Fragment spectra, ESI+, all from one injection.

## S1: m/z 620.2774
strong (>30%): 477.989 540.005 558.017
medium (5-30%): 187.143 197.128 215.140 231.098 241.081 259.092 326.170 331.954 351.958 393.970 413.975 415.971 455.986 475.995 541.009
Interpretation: Composition C25H42N5O13+; not identified further. This scan alone may not settle the call. Much of the strong signal is not assigned to this ion. It comes off at 2.7 min.

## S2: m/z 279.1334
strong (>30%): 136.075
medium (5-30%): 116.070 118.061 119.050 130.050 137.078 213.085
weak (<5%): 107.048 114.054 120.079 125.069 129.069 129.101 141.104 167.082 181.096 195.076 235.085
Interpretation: Tentatively tyrosyl-proline, NC(Cc1ccc(O)cc1)C(=O)N1CCCC1C(=O)O or a related isomer (C14H18N2O4, [M+H]+). Confidence 0.55. It comes off at 2.8 min.
Fragment ions: 116.070 C5H10NO2+; 130.050 C5H8NO3+; 136.075 C8H10NO+; 213.085 C9H13N2O4+
Ranked candidates for C14H18N2O4 [M+H]+: tyrosyl-proline, NC(Cc1ccc(O)cc1)C(=O)N1CCCC1C(=O)O (0.38); not listed (0.62)

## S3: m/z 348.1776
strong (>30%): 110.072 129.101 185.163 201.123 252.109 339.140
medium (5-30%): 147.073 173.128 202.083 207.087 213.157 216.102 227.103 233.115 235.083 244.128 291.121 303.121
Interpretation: By mass alone: 173.128 C8H17N2O2+. No confident formula. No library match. It comes off at 2.8 min.

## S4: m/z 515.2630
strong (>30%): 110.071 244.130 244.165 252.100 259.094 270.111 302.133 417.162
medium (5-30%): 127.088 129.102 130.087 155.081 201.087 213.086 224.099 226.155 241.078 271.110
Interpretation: By mass alone: 129.102 C6H13N2O+, 110.071 C5H8N3+. No confident formula. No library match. It comes off at 2.8 min.

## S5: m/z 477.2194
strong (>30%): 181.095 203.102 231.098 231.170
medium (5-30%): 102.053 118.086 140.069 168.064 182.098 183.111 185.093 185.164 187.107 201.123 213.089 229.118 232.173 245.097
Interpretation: Ion formula probably C19H33N4O10+. This scan alone may not settle the call. Confidence 0.73. It comes off at 2.8 min.
Fragment ions: 118.086 C5H12NO2+; 140.069 C5H8N4O+•; 181.095 C9H13N2O2+; 183.111 C9H15N2O2+; 185.164 C10H21N2O+; 187.107 C8H15N2O3+; 203.102 C8H15N2O4+; 213.089 C12H11N3O+•; 229.118 C10H17N2O4+; 231.170 C11H23N2O3+; 245.097 C6H17N2O8+

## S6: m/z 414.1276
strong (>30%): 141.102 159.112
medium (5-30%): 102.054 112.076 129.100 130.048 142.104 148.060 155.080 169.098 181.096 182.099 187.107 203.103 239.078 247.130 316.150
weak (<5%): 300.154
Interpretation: Ion C13H25N3O10P+, likely [M+H]+ of C13H24N3O10P; structure open. Confidence 0.90. It comes off at 2.9 min.
Fragment ions: 102.054 C4H8NO2+; 112.076 C6H10NO+; 130.048 C5H8NO3+; 141.102 C7H13N2O+; 148.060 C5H10NO4+; 155.080 C7H11N2O2+; 159.112 C7H15N2O2+; 169.098 C6H18O3P+; 181.096 C9H13N2O2+; 187.107 C8H15N2O3+; 203.103 C8H15N2O4+; 239.078 C7H16N2O5P+; 316.150 C13H22N3O6+
Ranked candidates for C13H24N3O10P [M+H]+: CC(C)C(NC(=O)C(N)COP(=O)(O)O)C(=O)NC(CCC(=O)O)C(=O)O (in silico) (0.19); not listed (0.81)

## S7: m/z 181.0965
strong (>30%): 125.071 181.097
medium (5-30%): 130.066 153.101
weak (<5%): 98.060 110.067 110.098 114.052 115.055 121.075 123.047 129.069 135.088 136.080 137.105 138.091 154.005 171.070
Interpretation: Composition C9H13N2O2+; not identified further. This scan alone may not settle the call. Confidence 0.92. It comes off at 2.9 min.
Fragment ions: 98.060 C5H8NO+; 121.075 C7H9N2+; 125.071 C6H9N2O+; 138.091 C8H12NO+; 153.101 C8H13N2O+; 181.097 precursor

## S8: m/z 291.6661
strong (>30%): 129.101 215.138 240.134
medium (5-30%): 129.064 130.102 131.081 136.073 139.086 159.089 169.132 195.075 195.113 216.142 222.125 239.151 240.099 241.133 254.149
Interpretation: No confident formula. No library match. It comes off at 2.9 min.

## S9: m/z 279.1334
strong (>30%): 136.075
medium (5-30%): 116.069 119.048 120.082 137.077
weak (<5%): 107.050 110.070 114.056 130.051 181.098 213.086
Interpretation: Tentatively tyrosyl-proline, NC(Cc1ccc(O)cc1)C(=O)N1CCCC1C(=O)O or a related isomer (C14H18N2O4, [M+H]+). This scan alone may not settle the call. Confidence 0.53. It comes off at 2.9 min.
Fragment ions: 116.069 C5H10NO2+; 119.048 C8H7O+; 136.075 C8H10NO+
Ranked candidates for C14H18N2O4 [M+H]+: tyrosyl-proline, NC(Cc1ccc(O)cc1)C(=O)N1CCCC1C(=O)O (0.35); not listed (0.65)

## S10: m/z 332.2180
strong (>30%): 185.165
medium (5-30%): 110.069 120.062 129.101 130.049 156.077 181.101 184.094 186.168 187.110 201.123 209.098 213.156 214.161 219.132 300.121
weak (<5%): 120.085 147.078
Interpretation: Ion formula probably C15H30N3O5+. Confidence 0.60. It comes off at 3.0 min.
Fragment ions: 129.101 C6H13N2O+; 130.049 C5H8NO3+; 181.101 C14H13+; 185.165 C10H21N2O+; 201.123 C9H17N2O3+; 219.132 C9H19N2O4+

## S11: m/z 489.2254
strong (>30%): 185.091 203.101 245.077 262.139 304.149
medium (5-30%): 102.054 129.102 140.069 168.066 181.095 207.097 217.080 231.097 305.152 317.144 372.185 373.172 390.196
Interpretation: By mass alone: 168.066 C8H10NO3+, 129.102 C6H13N2O+. No confident formula. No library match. It comes off at 3.0 min.

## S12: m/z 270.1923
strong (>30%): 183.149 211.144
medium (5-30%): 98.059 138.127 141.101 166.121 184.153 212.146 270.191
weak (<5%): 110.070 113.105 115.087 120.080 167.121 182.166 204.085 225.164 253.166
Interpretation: Tentatively cyclo(L-Leu-Arg), CC(C)CC1NC(=O)C(CCCNC(=N)N)NC1=O or a related isomer (C12H23N5O2, [M+H]+). Likely class: Carboxylic acids and derivatives. Confidence 0.50. It comes off at 3.0 min.
Fragment ions: 98.059 C5H8NO+; 120.080 C8H10N+; 138.127 C9H16N+; 141.101 C7H13N2O+; 166.121 C10H16NO+; 183.149 C10H19N2O+; 211.144 C11H19N2O2+; 270.191 precursor
Ranked candidates for C12H23N5O2 [M+H]+: cyclo(L-Leu-Arg), CC(C)CC1NC(=O)C(CCCNC(=N)N)NC1=O (0.36); CCC(C)C1NC(=O)C(CCCNC(=N)N)NC1=O (in silico) (0.08); not listed (0.56)

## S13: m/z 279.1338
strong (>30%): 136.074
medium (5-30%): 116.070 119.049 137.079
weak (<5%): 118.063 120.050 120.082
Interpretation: Tentatively tyrosyl-proline, NC(Cc1ccc(O)cc1)C(=O)N1CCCC1C(=O)O or a related isomer (C14H18N2O4, [M+H]+). Likely class: Carboxylic acids and derivatives. Confidence 0.52. It comes off at 3.0 min.
Fragment ions: 116.070 C5H10NO2+; 119.049 C8H7O+; 136.074 C8H10NO+
Ranked candidates for C14H18N2O4 [M+H]+: tyrosyl-proline, NC(Cc1ccc(O)cc1)C(=O)N1CCCC1C(=O)O (0.52); not listed (0.48)

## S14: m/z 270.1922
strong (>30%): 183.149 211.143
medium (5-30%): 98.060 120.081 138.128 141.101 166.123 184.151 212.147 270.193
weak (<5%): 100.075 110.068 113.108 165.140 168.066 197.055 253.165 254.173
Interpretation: Tentatively cyclo(L-Leu-Arg), CC(C)CC1NC(=O)C(CCCNC(=N)N)NC1=O or a related isomer (C12H23N5O2, [M+H]+). Likely class: Carboxylic acids and derivatives. Confidence 0.50. It comes off at 3.1 min.
Fragment ions: 98.060 C5H8NO+; 138.128 C9H16N+; 183.149 C10H19N2O+; 211.143 C11H19N2O2+; 270.193 precursor
Ranked candidates for C12H23N5O2 [M+H]+: cyclo(L-Leu-Arg), CC(C)CC1NC(=O)C(CCCNC(=N)N)NC1=O (0.36); CCC(C)C1NC(=O)C(CCCNC(=N)N)NC1=O (in silico) (0.08); not listed (0.56)

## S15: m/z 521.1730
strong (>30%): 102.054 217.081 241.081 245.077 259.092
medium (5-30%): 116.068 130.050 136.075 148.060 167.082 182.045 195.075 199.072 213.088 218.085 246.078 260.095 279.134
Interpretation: Ion C19H29N4O13+, likely [M+H]+ of C19H28N4O13; structure open. Confidence 0.85. It comes off at 3.1 min.
Fragment ions: 102.054 C4H8NO2+; 130.050 C5H8NO3+; 136.075 C8H10NO+; 148.060 C5H10NO4+; 195.075 C9H11N2O3+; 199.072 C11H9N3O+•; 213.088 C12H11N3O+•; 217.081 C8H13N2O5+; 241.081 C10H13N2O5+; 245.077 C9H13N2O6+; 259.092 C10H15N2O6+
Ranked candidates for C19H28N4O13 [M+H]+: NC(CC(=O)O)C(=O)NC(CCC(=O)O)C(=O)NC(CCC(=O)O)C(=O)NC(CCC(=O)O)C(=O)O (in silico) (0.09); NC(CC(=O)O)C(=O)NC(CCC(=O)O)C(=O)NC(CCC(=O)NC(CCC(=O)O)C(=O)O)C(=O)O (in silico) (0.03); not listed (0.88)

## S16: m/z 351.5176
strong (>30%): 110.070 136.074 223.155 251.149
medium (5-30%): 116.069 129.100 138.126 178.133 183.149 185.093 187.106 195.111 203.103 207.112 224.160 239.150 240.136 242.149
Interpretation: By mass alone: 110.070 C5H8N3+. No confident formula. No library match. It comes off at 3.1 min.

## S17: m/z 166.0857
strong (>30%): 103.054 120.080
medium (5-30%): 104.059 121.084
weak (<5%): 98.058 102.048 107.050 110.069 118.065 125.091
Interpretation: Tentatively Phenylalanine, NC(Cc1ccccc1)C(=O)O (C9H11NO2, [M+H]+). Confidence 0.65. It comes off at 3.1 min.
Fragment ions: 103.054 C8H7+; 118.065 C8H8N+; 120.080 C8H10N+
Ranked candidates for C9H11NO2 [M+H]+: Phenylalanine, NC(Cc1ccccc1)C(=O)O (0.65); not listed (0.35)

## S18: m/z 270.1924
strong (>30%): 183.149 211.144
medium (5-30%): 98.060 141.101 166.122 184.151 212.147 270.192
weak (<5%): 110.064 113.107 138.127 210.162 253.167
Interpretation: Tentatively cyclo(L-Leu-Arg), CC(C)CC1NC(=O)C(CCCNC(=N)N)NC1=O or a related isomer (C12H23N5O2, [M+H]+). Confidence 0.51. It comes off at 3.1 min.
Fragment ions: 98.060 C5H8NO+; 138.127 C9H16N+; 141.101 C7H13N2O+; 166.122 C10H16NO+; 183.149 C10H19N2O+; 211.144 C11H19N2O2+; 270.192 precursor
Ranked candidates for C12H23N5O2 [M+H]+: cyclo(L-Leu-Arg), CC(C)CC1NC(=O)C(CCCNC(=N)N)NC1=O (0.36); CCC(C)C1NC(=O)C(CCCNC(=N)N)NC1=O (in silico) (0.08); not listed (0.56)

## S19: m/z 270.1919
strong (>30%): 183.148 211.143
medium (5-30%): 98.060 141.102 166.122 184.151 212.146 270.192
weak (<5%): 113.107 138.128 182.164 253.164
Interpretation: Tentatively cyclo(L-Leu-Arg), CC(C)CC1NC(=O)C(CCCNC(=N)N)NC1=O or a related isomer (C12H23N5O2, [M+H]+). Confidence 0.51. It comes off at 3.2 min.
Fragment ions: 98.060 C5H8NO+; 138.128 C9H16N+; 141.102 C7H13N2O+; 166.122 C10H16NO+; 183.148 C10H19N2O+; 211.143 C11H19N2O2+; 253.164 C12H21N4O2+; 270.192 precursor
Ranked candidates for C12H23N5O2 [M+H]+: cyclo(L-Leu-Arg), CC(C)CC1NC(=O)C(CCCNC(=N)N)NC1=O (0.36); CCC(C)C1NC(=O)C(CCCNC(=N)N)NC1=O (in silico) (0.08); not listed (0.56)

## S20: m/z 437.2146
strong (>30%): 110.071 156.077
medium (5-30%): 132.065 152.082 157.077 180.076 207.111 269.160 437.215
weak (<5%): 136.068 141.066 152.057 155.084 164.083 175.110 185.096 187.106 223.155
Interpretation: By mass alone: 132.065 C5H10NO3+, 110.071 C5H8N3+. No confident formula. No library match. It comes off at 3.2 min.

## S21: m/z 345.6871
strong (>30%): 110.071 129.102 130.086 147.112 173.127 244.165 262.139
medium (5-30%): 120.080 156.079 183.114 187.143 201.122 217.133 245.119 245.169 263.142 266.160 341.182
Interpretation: By mass alone: 130.086 C6H12NO2+, 129.102 C6H13N2O+, 120.080 C8H10N+, 110.071 C5H8N3+. No confident formula. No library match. It comes off at 3.2 min.

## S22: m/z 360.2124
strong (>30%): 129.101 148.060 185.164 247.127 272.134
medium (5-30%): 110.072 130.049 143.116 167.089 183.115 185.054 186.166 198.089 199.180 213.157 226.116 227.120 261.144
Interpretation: Ion C16H30N3O6+, likely [M+H]+ of C16H29N3O6; structure open. Confidence 0.81. It comes off at 3.2 min.
Fragment ions: 129.101 C6H13N2O+; 130.049 C5H8NO3+; 148.060 C5H10NO4+; 185.054 C7H9N2O4+; 185.164 C10H21N2O+; 199.180 C11H23N2O+; 247.127 C10H19N2O5+; 261.144 C11H21N2O5+

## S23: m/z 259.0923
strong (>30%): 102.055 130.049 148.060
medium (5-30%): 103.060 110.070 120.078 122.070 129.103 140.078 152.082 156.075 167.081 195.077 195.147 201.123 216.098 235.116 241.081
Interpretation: Composition C10H15N2O6+; not identified further. Likely class: Carboxylic acids and derivatives. This scan alone may not settle the call. Confidence 0.97. It comes off at 3.2 min.
Fragment ions: 102.055 C4H8NO2+; 130.049 C5H8NO3+; 148.060 C5H10NO4+; 167.081 C8H11N2O2+; 241.081 C10H13N2O5+

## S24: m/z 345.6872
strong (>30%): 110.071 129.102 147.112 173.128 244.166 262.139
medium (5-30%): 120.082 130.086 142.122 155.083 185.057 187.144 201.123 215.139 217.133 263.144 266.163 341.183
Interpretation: By mass alone: 142.122 C8H16NO+, 130.086 C6H12NO2+, 129.102 C6H13N2O+, 110.071 C5H8N3+. No confident formula. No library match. It comes off at 3.3 min.

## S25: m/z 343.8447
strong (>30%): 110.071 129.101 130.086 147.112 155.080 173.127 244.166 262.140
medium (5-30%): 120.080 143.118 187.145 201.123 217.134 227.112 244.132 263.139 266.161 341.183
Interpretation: By mass alone: 130.086 C6H12NO2+, 129.101 C6H13N2O+, 120.080 C8H10N+, 110.071 C5H8N3+. No confident formula. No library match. It comes off at 3.3 min.

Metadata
Organism: Staphylococcus aureus
Acquired on: maXis
Study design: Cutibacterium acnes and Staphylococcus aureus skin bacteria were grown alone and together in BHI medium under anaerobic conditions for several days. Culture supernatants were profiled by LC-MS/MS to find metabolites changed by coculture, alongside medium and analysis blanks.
Sample metadata: treatment: monoculture; medium: BHI broth, anaerobic; material: culture supernatant; strain: JE2; time: day 7; extract: methanol-water (4:1)
Project: C.acnes and S.aureus BHI coculture
Tags: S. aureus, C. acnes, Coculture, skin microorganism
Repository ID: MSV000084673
